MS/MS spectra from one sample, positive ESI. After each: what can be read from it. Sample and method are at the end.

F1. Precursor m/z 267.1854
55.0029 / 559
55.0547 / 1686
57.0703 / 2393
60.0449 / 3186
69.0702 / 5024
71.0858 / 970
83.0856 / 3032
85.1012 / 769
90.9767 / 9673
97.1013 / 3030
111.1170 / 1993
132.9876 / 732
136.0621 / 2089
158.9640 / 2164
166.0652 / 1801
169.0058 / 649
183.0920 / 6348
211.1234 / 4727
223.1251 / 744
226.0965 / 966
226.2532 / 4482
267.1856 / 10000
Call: Mass differences fit C4H8 to 211.1234. Fragments with one fitting formula: 85.1012 C6H13+, 83.0856 C6H11+, 71.0858 C5H11+, 69.0702 C5H9+, 60.0449 C2H6NO+, 57.0703 C4H9+, 55.0547 C4H7+. Retention 491 s.

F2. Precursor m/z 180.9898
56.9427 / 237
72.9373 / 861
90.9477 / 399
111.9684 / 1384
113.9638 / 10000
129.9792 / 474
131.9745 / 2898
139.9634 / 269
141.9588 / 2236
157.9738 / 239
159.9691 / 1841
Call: Reads as inorganic or metal-containing ion. (p = 0.80). Retention 131 s.

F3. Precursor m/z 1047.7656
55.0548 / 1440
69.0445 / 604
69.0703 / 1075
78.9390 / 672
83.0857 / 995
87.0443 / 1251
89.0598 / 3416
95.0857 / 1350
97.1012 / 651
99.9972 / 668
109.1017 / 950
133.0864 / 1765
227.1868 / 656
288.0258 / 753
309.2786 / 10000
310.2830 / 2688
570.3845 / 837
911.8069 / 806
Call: Fragments with one fitting formula: 133.0864 C6H13O3+, 109.1017 C8H13+, 97.1012 C7H13+, 95.0857 C7H11+, 89.0598 C4H9O2+, 87.0443 C4H7O2+, 83.0857 C6H11+, 69.0703 C5H9+, 69.0445 C3H5N2+, 55.0548 C4H7+. Retention 470 s.

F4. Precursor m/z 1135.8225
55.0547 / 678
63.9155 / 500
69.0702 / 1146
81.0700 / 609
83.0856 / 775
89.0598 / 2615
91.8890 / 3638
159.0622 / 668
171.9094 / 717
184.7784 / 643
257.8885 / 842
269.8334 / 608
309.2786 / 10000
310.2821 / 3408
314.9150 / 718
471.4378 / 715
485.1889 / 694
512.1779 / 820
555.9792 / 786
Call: Fragments with one fitting formula: 89.0598 C4H9O2+, 83.0856 C6H11+, 81.0700 C6H9+, 69.0702 C5H9+, 55.0547 C4H7+. Retention 483 s.

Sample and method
Instrument: Q Exactive
Run type: blank
Study: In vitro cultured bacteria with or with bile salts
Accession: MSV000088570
